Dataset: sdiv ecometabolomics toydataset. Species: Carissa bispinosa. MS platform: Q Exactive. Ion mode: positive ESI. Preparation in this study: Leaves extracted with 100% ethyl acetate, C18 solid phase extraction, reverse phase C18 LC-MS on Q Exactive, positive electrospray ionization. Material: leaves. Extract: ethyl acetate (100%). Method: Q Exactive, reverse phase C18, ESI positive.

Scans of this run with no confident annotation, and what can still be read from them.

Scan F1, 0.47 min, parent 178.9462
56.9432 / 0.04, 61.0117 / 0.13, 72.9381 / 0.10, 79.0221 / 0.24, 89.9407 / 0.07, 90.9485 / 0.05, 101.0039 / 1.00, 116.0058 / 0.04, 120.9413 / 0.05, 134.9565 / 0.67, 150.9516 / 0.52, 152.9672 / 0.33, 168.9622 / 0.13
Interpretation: Reads as iron adduct ion (FeC3H7O3S+). (p = 0.95)

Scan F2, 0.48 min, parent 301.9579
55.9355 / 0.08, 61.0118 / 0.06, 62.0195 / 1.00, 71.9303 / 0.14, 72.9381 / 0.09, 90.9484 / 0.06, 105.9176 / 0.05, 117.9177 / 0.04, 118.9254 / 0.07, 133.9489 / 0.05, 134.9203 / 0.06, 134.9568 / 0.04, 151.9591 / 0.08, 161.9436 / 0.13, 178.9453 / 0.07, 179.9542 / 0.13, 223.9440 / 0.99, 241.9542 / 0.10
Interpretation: Reads as inorganic or metal-containing ion. (p = 0.80)

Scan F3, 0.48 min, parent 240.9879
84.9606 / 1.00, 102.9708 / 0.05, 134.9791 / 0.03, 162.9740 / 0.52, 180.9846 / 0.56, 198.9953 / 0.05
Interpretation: Reads as inorganic or metal-containing ion. (p = 0.80)
